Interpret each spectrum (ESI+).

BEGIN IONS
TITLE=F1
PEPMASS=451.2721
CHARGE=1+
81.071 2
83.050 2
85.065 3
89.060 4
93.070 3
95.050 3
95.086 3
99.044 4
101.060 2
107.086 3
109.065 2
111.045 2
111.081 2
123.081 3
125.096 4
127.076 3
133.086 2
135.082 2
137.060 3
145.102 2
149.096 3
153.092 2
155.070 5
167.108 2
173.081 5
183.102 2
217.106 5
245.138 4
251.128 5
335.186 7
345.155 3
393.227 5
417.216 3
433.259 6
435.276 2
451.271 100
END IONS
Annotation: Low-mass fragments fit 155.070 C8H11O3+, 149.096 C10H13O+, 133.086 C6H13O3+, 127.076 C7H11O2+, 109.065 C7H9O+, 107.086 C8H11+, 101.060 C5H9O2+, 99.044 C5H7O2+, 95.086 C7H11+, 95.050 C6H7O+, 93.070 C7H9+, 89.060 C4H9O2+, 85.065 C5H9O+, 83.050 C5H7O+. Often a marker: 133.086 (polyethylene glycol unit), 89.060 (polyethylene glycol unit); isomers are possible. Observed at 3.3 min.

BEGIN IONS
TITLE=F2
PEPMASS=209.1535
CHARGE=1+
79.055 11 C6H7+ (C7H14O2 lost)
81.070 23 C6H9+ (C7H12O2 lost)
83.050 12 C5H7O+ (C8H14O lost)
85.065 11 C5H9O+ (C8H12O lost)
93.070 28 C7H9+ (C6H12O2 lost)
95.050 16 C6H7O+ (C7H14O lost)
95.086 23 C7H11+ (C6H10O2 lost)
99.044 39 C5H7O2+ (C8H14 lost)
105.034 39 C7H5O+ (C6H16O lost)
105.070 15 C8H9+ (C5H12O2 lost)
107.086 37 C8H11+ (C5H10O2 lost)
109.065 23 C7H9O+ (C6H12O lost)
109.101 35 C8H13+ (C5H8O2 lost)
119.086 20 C9H11+ (C4H10O2 lost)
121.065 23 C8H9O+ (C5H12O lost)
121.101 23 C9H13+ (C4H8O2 lost)
123.081 19
123.117 16 C9H15+ (C4H6O2 lost)
125.060 18 C7H9O2+ (C6H12 lost)
125.096 14
133.101 47 C10H13+ (C3H8O2 lost)
135.080 30
135.117 28 C10H15+ (C3H6O2 lost)
137.096 15 C9H13O+ (C4H8O lost)
139.112 24 C9H15O+ (C4H6O lost)
147.117 12 C11H15+ (C2H6O2 lost)
149.060 100
149.132 13 C11H17+ (C2H4O2 lost)
151.112 34 C10H15O+ (C3H6O lost)
153.091 25 C9H13O2+ (C4H8 lost)
173.132 15 C13H17+ (2 H2O lost)
175.148 11
177.054 12
191.143 18 C13H19O+ (H2O lost)
193.122 12 C12H17O2+ (CH4 lost)
209.153 50 C13H21O2+ (precursor)
END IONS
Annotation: Ion C13H21O2+, likely [M+H]+ of C13H20O2; structure open. Observed at 3.3 min.
Ranked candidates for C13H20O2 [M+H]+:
0.09 CC(=O)C=CC12OC1(C)CCCC2(C)C
0.06 CC1=CC(=O)CC(C)(C)C1C=CC(C)O
0.85 none of these

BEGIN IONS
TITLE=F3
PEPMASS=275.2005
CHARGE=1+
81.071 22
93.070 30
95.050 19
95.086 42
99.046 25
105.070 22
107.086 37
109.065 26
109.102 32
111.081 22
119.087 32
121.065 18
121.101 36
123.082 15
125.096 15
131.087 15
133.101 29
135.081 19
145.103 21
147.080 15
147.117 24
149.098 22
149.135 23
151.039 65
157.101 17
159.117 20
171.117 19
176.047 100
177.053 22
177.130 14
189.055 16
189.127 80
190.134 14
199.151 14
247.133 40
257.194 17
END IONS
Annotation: Composition C18H27O2+; not identified further. Observed at 3.4 min.

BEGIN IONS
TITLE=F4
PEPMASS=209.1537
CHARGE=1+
79.055 23 C6H7+ (C7H14O2 lost)
81.070 26 C6H9+ (C7H12O2 lost)
83.050 8 C5H7O+ (C8H14O lost)
83.086 12 C6H11+ (C7H10O2 lost)
91.055 14 C7H7+ (C6H14O2 lost)
93.034 9 C6H5O+ (C7H16O lost)
93.070 51 C7H9+ (C6H12O2 lost)
95.050 20 C6H7O+ (C7H14O lost)
95.086 51 C7H11+ (C6H10O2 lost)
97.065 8 C6H9O+ (C7H12O lost)
99.044 26 C5H7O2+ (C8H14 lost)
99.082 9
105.034 36 C7H5O+ (C6H16O lost)
105.070 18 C8H9+ (C5H12O2 lost)
106.042 17 C7H6O+•
107.050 12 C7H7O+ (C6H14O lost)
107.086 49 C8H11+ (C5H10O2 lost)
109.065 14 C7H9O+ (C6H12O lost)
109.101 13 C8H13+ (C5H8O2 lost)
117.070 9
119.086 21 C9H11+ (C4H10O2 lost)
121.065 28 C8H9O+ (C5H12O lost)
121.101 20 C9H13+ (C4H8O2 lost)
123.081 15
125.060 12 C7H9O2+ (C6H12 lost)
133.101 24 C10H13+ (C3H8O2 lost)
135.080 14
135.117 60 C10H15+ (C3H6O2 lost)
145.101 37 C11H13+ (C2H8O2 lost)
149.060 100
151.112 19 C10H15O+ (C3H6O lost)
153.091 26 C9H13O2+ (C4H8 lost)
163.112 51 C11H15O+ (C2H6O lost)
173.135 9
177.055 14
209.157 12
END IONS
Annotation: Composition C13H21O2+; not identified further. Observed at 3.4 min.

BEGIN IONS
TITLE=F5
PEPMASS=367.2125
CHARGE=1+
81.071 14 C6H9+
93.070 18 C7H9+
95.051 12
95.086 14 C7H11+
97.065 14 C6H9O+
99.044 55 C5H7O2+
99.082 8
101.060 13 C5H9O2+
105.070 10 C8H9+
107.086 16 C8H11+
109.065 16 C7H9O+
109.103 10
111.082 13
119.087 10
121.103 10
123.043 9
123.082 15
125.060 14 C7H9O2+
125.098 12
127.077 8
133.101 11 C10H13+
135.081 8
137.096 14 C9H13O+
139.114 11
147.117 9 C11H15+
149.096 9 C10H13O+
151.112 9 C10H15O+
155.109 8
165.090 22 C10H13O2+
181.049 13 C9H9O4+ (C11H22O2 lost)
183.102 12 C10H15O3+ (C10H16O3 lost)
183.141 12
331.191 8 C20H27O4+ (2 H2O lost)
348.111 8
349.206 11
367.210 100 C20H31O6+ (precursor)
END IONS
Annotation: Ion formula probably C20H31O6+. Observed at 3.4 min.

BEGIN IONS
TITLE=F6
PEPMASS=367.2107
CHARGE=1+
81.070 9 C6H9+
93.070 22 C7H9+
95.050 14 C6H7O+
95.086 16 C7H11+
97.065 12 C6H9O+
99.044 100 C5H7O2+
99.081 15 C6H11O+
101.060 16 C5H9O2+
105.070 8 C8H9+
107.086 16 C8H11+
109.065 39 C7H9O+
109.101 8 C8H13+
111.081 9 C7H11O+
115.076 11 C6H11O2+
117.091 47 C6H13O2+
119.086 13 C9H11+
123.081 22
125.060 17 C7H9O2+
125.096 8
127.075 11 C7H11O2+
133.101 8 C10H13+
135.080 8
137.096 19 C9H13O+
145.101 7 C11H13+
147.080 9 C10H11O+
147.117 6 C11H15+
149.096 8 C10H13O+
151.112 7 C10H15O+
155.107 8 C9H15O2+
163.111 7 C11H15O+
165.091 35 C10H13O2+
165.127 8 C11H17O+
175.133 12 C9H19O3+ (C11H12O3 lost)
183.102 16 C10H15O3+ (C10H16O3 lost)
349.201 11 C20H29O5+ (H2O lost)
367.211 50 C20H31O6+ (precursor)
END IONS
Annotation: Ion formula probably C20H31O6+. This scan alone may not settle the call. Observed at 3.3 min.

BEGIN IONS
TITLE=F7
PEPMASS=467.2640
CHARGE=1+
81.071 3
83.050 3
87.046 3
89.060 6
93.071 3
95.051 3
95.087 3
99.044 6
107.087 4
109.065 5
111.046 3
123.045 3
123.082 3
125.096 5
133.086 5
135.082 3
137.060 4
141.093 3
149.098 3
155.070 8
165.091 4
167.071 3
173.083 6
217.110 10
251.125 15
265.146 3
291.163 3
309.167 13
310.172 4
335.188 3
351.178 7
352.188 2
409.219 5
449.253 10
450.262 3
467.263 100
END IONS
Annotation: Precursor loses H2O to 449.253. Low-mass fragments fit 167.071 C9H11O3+, 155.070 C8H11O3+, 133.086 C6H13O3+, 109.065 C7H9O+, 99.044 C5H7O2+, 89.060 C4H9O2+. Often a marker: 133.086 (polyethylene glycol unit), 89.060 (polyethylene glycol unit); isomers are possible. Observed at 3.2 min.

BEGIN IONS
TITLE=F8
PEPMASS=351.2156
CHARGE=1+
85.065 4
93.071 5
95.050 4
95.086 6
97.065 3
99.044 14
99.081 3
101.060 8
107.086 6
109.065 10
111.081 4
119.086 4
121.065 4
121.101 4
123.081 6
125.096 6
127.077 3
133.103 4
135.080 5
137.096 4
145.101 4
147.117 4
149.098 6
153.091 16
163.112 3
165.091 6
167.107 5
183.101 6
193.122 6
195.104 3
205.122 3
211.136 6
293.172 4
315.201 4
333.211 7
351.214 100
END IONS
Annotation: Formula candidates: C20H31O5+ (81% of fragment height). Under C20H31O5+: main product ions: 205.122 C13H17O2+, 193.122 C12H17O2+, 183.101 C10H15O3+, 167.107 C10H15O2+, 165.091 C10H13O2+, 163.112 C11H15O+, 153.091 C9H13O2+, 147.117 C11H15+, 145.101 C11H13+, 137.096 C9H13O+, 121.101 C9H13+, 121.065 C8H9O+, 119.086 C9H11+, 111.081 C7H11O+, 109.065 C7H9O+, 107.086 C8H11+, 101.060 C5H9O2+, 99.081 C6H11O+, 99.044 C5H7O2+, 97.065 C6H9O+, 95.086 C7H11+, 95.050 C6H7O+, 85.065 C5H9O+. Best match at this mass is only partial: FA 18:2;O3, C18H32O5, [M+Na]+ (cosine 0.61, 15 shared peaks). Observed at 3.3 min.

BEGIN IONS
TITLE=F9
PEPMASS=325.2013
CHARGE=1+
81.070 38 C6H9+
83.050 38 C5H7O+
85.065 33 C5H9O+
93.071 48
95.050 40 C6H7O+
95.086 46 C7H11+
97.065 39 C6H9O+
99.044 100 C5H7O2+
99.081 28 C6H11O+
107.086 65 C8H11+
109.065 64 C7H9O+
109.101 41 C8H13+
111.081 37 C7H11O+
119.087 38
121.065 28 C8H9O+
121.101 28 C9H13+
123.081 66
125.096 61
127.075 31 C7H11O2+ (C11H18O3 lost)
127.112 53 C8H15O+ (C10H14O4 lost)
133.101 44 C10H13+ (C8H16O5 lost)
135.080 41
137.060 41 C8H9O2+ (C10H20O3 lost)
137.096 31 C9H13O+ (C9H16O4 lost)
149.096 34 C10H13O+ (C8H16O4 lost)
151.112 38 C10H15O+ (C8H14O4 lost)
153.091 36 C9H13O2+ (C9H16O3 lost)
155.109 36
163.112 35 C11H15O+ (C7H14O4 lost)
183.102 31 C10H15O3+ (C8H14O2 lost)
209.153 40 C13H21O2+ (C5H8O3 lost)
227.089 37
289.184 30
291.200 31
307.189 29 C18H27O4+ (H2O lost)
325.204 34 C18H29O5+ (precursor)
END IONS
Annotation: Ion C18H29O5+, likely [M+H]+ of C18H28O5; structure open. Observed at 3.4 min.
Ranked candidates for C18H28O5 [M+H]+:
0.09 Hymeglusin, CC(=CC(=O)O)C=C(C)CC(C)CCCCC1OC(=O)C1CO
0.05 CC12CC3OCCCC3OC1CC1OC3CCCOC3CC1O2
0.86 none of these

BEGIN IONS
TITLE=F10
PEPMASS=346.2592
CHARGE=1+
81.071 26 C6H9+
83.050 26 C5H7O+
83.086 25 C6H11+
85.065 30 C5H9O+
93.070 35 C7H9+
95.050 24 C6H7O+
95.086 28 C7H11+
97.065 47 C6H9O+
97.102 23 C7H13+
99.045 39 C5H7O2+
105.070 30 C8H9+
107.086 50 C8H11+
109.065 33 C7H9O+
109.102 25 C8H13+
111.081 27 C7H11O+
115.076 63 C6H11O2+
123.081 42
125.060 44 C7H9O2+
125.096 69
127.112 42 C8H15O+
133.101 24 C10H13+
135.080 25
151.112 31 C10H15O+ (C8H21NO4 lost)
155.107 42 C9H15O2+ (C9H21NO3 lost)
169.125 35
175.148 28 C13H19+ (C5H17NO5 lost)
189.114 43 C12H15NO+•
193.159 56
211.169 88 C13H23O2+ (C5H13NO3 lost)
251.164 71 C15H23O3+ (C3H13NO2 lost)
275.200 49 C18H27O2+ (H9NO3 lost)
293.210 64 C18H29O3+ (2 H2O + NH3 lost)
295.154 31
311.221 100 C18H31O4+ (H2O + NH3 lost)
312.224 25
313.165 67
END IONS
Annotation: Ion formula probably C18H36NO5+. Observed at 3.4 min.

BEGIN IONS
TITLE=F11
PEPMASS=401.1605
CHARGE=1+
93.070 11 C7H9+
95.049 12 C6H7O+
95.086 15 C7H11+
97.065 12 C6H9O+
99.044 29 C5H7O2+
107.050 11 C7H7O+
107.086 13 C8H11+
109.065 13 C7H9O+
111.081 16 C7H11O+
123.044 50 C7H7O2+
123.082 15
125.096 17
127.075 11 C7H11O2+
135.044 12 C8H7O2+
147.044 25 C9H7O2+
151.039 100 C8H7O3+
153.055 14 C8H9O3+
163.039 23 C9H7O3+
165.055 18 C9H9O3+
167.073 39
179.034 15 C9H7O4+
181.049 22 C9H9O4+
183.102 12 C10H15O3+
217.089 19
221.117 42 C13H17O3+ (C9H8O4 lost)
249.112 85 C14H17O4+ (C8H8O3 lost)
250.115 17
273.168 21
285.075 16 C16H13O5+ (C6H12O2 lost)
303.086 24 C16H15O6+ (C6H10O lost)
315.086 18 C17H15O6+ (C5H10O lost)
330.109 23 C18H18O6+•
345.189 21
349.201 13
383.148 44 C22H23O6+ (H2O lost)
384.152 15
END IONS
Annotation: Ion formula probably C22H25O7+. This scan alone may not settle the call. Observed at 3.2 min.

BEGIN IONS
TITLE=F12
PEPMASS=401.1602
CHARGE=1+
81.071 13
85.066 13
93.070 17 C7H9+
95.051 13
95.086 20 C7H11+
97.065 16 C6H9O+
99.044 41 C5H7O2+
105.071 13
107.049 13 C7H7O+
107.086 17 C8H11+
109.065 20 C7H9O+
111.081 20 C7H11O+
123.044 26 C7H7O2+
123.081 23
125.096 27
135.081 12
137.096 12 C9H13O+
141.091 12 C8H13O2+
153.093 15
163.041 12
165.091 29 C10H13O2+
167.073 39
181.052 13
183.102 21 C10H15O3+
217.086 16 C13H13O3+ (C9H12O4 lost)
221.117 13 C13H17O3+ (C9H8O4 lost)
255.161 15
315.086 37 C17H15O6+ (C5H10O lost)
329.193 100
330.109 52 C18H18O6+•
330.196 16
331.212 68
339.223 12
349.200 40
367.219 13
383.149 35 C22H23O6+ (H2O lost)
END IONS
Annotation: Composition C22H25O7+; not identified further. This scan alone may not settle the call. Observed at 3.4 min.

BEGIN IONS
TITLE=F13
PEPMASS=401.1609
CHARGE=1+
81.070 19 C6H9+
85.066 15
93.071 20
95.050 20 C6H7O+
95.086 22 C7H11+
99.045 38 C5H7O2+
107.051 28
107.087 19
109.065 23 C7H9O+
109.102 15 C8H13+
111.081 24 C7H11O+
123.044 19 C7H7O2+
123.082 21
125.060 19 C7H9O2+
125.096 29
135.081 18
149.096 15 C10H13O+
153.055 19 C8H9O3+
153.093 16
163.039 16 C9H7O3+
165.093 19
167.070 100 C9H11O3+
167.107 18 C10H15O2+
181.050 18 C9H9O4+
183.102 21 C10H15O3+
205.086 24 C12H13O3+ (C10H12O4 lost)
217.086 43 C13H13O3+ (C9H12O4 lost)
247.098 15
315.086 67 C17H15O6+ (C5H10O lost)
323.126 16 C20H19O4+ (C2H6O3 lost)
330.109 92 C18H18O6+•
331.114 29
351.122 19 C21H19O5+ (CH6O2 lost)
368.132 15
383.148 53 C22H23O6+ (H2O lost)
384.151 15
END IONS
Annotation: Composition C22H25O7+; not identified further. This scan alone may not settle the call. Observed at 3.5 min.
Ranked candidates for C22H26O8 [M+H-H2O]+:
0.30 syringaresinol, COc1cc(C2OCC3C(c4cc(OC)c(O)c(OC)c4)OCC23)cc(OC)c1O
0.70 none of these

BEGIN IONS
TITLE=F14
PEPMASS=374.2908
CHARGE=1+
85.065 10 C5H9O+
93.070 7 C7H9+
95.050 5 C6H7O+
95.086 7 C7H11+
99.044 12 C5H7O2+
99.081 6 C6H11O+
105.070 14 C8H9+
107.086 23 C8H11+
109.065 6 C7H9O+
109.101 10 C8H13+
119.086 7 C9H11+
123.081 12
125.096 17
127.075 8 C7H11O2+
127.112 23 C8H15O+
133.101 9 C10H13+
135.117 6 C10H15+
147.117 7 C11H15+
149.096 6 C10H13O+
151.112 8 C10H15O+
155.107 25 C9H15O2+
165.128 8 C11H17O+
169.122 7 C10H17O2+
175.148 22 C13H19+ (C7H21NO5 lost)
189.127 14 C13H17O+ (C7H23NO4 lost)
193.159 58 C13H21O+ (C7H19NO4 lost)
194.162 11
207.138 6
211.169 94 C13H23O2+ (C7H17NO3 lost)
212.172 15
257.191 9 C18H25O+ (C2H15NO4 lost)
275.200 21 C18H27O2+ (C2H13NO3 lost)
293.211 63 C18H29O3+ (C2H11NO2 lost)
294.214 16
311.221 100 C18H31O4+ (C2H9NO lost)
312.225 26
END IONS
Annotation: Ion formula probably C20H40NO5+. This scan alone may not settle the call. Observed at 3.3 min.

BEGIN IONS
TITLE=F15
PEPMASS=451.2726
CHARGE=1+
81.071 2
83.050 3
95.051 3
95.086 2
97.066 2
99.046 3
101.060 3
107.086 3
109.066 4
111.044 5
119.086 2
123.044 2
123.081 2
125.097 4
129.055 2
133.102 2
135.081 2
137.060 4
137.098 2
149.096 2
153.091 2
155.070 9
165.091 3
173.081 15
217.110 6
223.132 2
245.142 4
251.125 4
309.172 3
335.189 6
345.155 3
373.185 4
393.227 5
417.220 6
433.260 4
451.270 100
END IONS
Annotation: Low-mass fragments fit 155.070 C8H11O3+, 149.096 C10H13O+, 133.102 C10H13+, 129.055 C6H9O3+, 123.044 C7H7O2+, 119.086 C9H11+, 111.044 C6H7O2+, 107.086 C8H11+, 101.060 C5H9O2+, 95.086 C7H11+, 83.050 C5H7O+. Observed at 3.4 min.

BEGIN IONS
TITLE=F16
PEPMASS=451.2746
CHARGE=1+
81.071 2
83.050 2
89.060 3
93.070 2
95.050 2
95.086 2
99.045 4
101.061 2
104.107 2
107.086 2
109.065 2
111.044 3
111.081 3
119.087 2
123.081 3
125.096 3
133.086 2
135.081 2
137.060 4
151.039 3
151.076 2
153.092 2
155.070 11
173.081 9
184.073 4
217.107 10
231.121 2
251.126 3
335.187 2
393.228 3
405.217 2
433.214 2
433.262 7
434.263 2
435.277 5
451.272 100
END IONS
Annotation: Low-mass fragments fit 155.070 C8H11O3+, 133.086 C6H13O3+, 111.081 C7H11O+, 111.044 C6H7O2+, 109.065 C7H9O+, 107.086 C8H11+, 104.107 C5H14NO+, 99.045 C5H7O2+, 95.086 C7H11+, 95.050 C6H7O+, 93.070 C7H9+, 89.060 C4H9O2+, 83.050 C5H7O+. Often a marker: 133.086 (polyethylene glycol unit), 104.107 (choline), 89.060 (polyethylene glycol unit); isomers are possible. Observed at 3.2 min.

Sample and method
Listed for the study as a whole: Homo sapiens, environmental samples
Mass spectrometer: Orbitrap (Q-Exactive)
Preparation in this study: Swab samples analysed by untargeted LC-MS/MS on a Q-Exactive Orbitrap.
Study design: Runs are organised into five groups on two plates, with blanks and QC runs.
Sample: material: swab
